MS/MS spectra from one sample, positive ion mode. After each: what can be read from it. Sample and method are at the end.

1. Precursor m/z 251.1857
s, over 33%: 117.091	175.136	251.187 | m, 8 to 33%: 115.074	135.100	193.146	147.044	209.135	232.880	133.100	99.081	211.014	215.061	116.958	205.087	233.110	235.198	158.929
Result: Fragments with one fitting formula: 135.100 C6H15O3+. No confident formula. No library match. Elutes at 0.9 min.

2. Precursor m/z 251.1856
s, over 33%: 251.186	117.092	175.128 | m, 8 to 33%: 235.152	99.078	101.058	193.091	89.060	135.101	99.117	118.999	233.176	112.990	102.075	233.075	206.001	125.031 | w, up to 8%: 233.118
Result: Neutral losses: H2O to 233.176. Fragments with one fitting formula: 135.101 C6H15O3+, 117.092 C6H13O2+, 99.117 C7H15+, 89.060 C4H9O2+. No confident formula. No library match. Elutes at 1.1 min.

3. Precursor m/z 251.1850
s, over 33%: 117.091 [C6H13O2+ loss of C6H14O3]	251.184 [C12H27O5+ precursor] | w, up to 8%: 175.129	235.119	233.175 [C12H25O4+ loss of H2O]	174.123	193.007	109.065 [C7H9O+ loss of C5H18O4]	198.943	235.158	232.144	100.085	118.092	217.101	212.011	234.961	181.031	234.920
Result: [M+H]+ of C12H26O5, probably Tetrapropylene glycol, CC(O)COC(C)COC(C)COC(C)CO. Class: Organooxygen compounds. Elutes at 1.0 min.
Structure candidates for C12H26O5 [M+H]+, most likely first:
  Tetrapropylene glycol, CC(O)COC(C)COC(C)COC(C)CO 0.72
  not listed 0.28

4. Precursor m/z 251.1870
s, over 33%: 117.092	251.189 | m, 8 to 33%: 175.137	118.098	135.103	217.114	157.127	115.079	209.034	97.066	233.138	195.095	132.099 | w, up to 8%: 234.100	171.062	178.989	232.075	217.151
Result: Fragments with one fitting formula: 117.092 C6H13O2+. No confident formula. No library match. Elutes at 1.1 min.

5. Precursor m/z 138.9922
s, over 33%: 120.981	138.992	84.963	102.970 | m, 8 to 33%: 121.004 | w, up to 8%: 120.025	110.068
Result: Likely inorganic or metal-containing ion. Elutes at 1.0 min.

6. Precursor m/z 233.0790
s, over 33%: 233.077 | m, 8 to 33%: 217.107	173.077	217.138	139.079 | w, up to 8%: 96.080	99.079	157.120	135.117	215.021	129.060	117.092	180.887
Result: No confident formula. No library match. Elutes at 0.9 min.

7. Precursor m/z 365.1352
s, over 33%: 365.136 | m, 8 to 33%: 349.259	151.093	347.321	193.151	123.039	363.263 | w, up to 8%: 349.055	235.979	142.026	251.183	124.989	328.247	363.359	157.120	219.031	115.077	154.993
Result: Tentative composition C20H22NaO5+. This ion alone may not settle the call. Elutes at 0.9 min.

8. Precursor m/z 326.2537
s, over 33%: 309.226 [C15H33O6+ loss of NH3] | m, 8 to 33%: 310.231	117.091 [C6H13O2+]	125.094	310.928	107.084	233.168	176.137	293.213	169.090	115.075 [C6H11O2+]	186.108	268.998	127.061	159.117 [C12H15+ loss of C3H21NO6]	268.161	309.020	177.044
Result: Tentative composition C15H36NO6+. This ion alone may not settle the call. Elutes at 0.9 min.

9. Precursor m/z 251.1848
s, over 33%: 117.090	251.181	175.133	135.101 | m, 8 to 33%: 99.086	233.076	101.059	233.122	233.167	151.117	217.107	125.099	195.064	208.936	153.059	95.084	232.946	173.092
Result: Fragments with one fitting formula: 135.101 C6H15O3+. Formula candidates: C12H27O5+ (score 0.27, explains 33%). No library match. Elutes at 1.2 min.

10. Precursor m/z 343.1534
s, over 33%: 163.075 [C10H11O2+ loss of C10H12O3] | m, 8 to 33%: 105.033 [C7H5O+]	326.026	164.071	341.261 | w, up to 8%: 308.082	241.118	302.976	309.217	181.015	208.862	326.347	201.152	260.126	273.182	307.302	325.216	161.096 [C11H13O+ loss of C9H10O4]
Result: Likely Di(propylene glycol) dibenzoate, CC(COCC(C)OC(=O)c1ccccc1)OC(=O)c1ccccc1 or a close isomer (C20H22O5, [M+H]+). Elutes at 1.2 min.
Structure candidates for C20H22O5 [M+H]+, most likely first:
  Di(propylene glycol) dibenzoate, CC(COCC(C)OC(=O)c1ccccc1)OC(=O)c1ccccc1 0.43
  2-(2-benzoyloxypropoxy)propyl benzoate, CC(COC(=O)c1ccccc1)OCC(C)OC(=O)c1ccccc1 0.06
  3-(3-benzoyloxypropoxy)propyl benzoate, O=C(OCCCOCCCOC(=O)c1ccccc1)c1ccccc1 0.05
  not listed 0.46

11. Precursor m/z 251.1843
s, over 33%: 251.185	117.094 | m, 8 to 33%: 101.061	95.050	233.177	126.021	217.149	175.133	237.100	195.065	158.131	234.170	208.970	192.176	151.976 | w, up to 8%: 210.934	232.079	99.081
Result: No confident formula. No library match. Elutes at 1.0 min.

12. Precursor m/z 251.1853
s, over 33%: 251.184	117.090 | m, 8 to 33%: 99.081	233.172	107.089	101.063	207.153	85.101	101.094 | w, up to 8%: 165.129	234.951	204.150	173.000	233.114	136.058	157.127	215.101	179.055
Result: Fragments with one fitting formula: 85.101 C6H13+. Formula candidates: C13H23N4O+ (score 0.32, explains 36%); C12H27O5+ (score 0.18, explains 23%). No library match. Elutes at 1.1 min.

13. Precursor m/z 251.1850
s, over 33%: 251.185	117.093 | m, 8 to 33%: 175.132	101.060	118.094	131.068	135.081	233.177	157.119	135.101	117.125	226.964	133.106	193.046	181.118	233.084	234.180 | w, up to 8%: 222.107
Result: Tentative composition C12H27O5+. Elutes at 1.0 min.

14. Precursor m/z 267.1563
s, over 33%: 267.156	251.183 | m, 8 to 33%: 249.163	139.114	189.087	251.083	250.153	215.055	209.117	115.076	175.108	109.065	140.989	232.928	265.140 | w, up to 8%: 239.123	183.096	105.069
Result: No confident formula. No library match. Elutes at 1.2 min.

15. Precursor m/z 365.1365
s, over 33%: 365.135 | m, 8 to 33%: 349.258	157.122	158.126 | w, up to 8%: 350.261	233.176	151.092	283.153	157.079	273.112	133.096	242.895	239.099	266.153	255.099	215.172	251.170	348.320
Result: Tentative composition C20H22NaO5+. This ion alone may not settle the call. Elutes at 1.3 min.

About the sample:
MS platform: maXis
Run type: blank
Title: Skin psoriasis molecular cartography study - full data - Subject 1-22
Keywords: Skin, Psoriasis
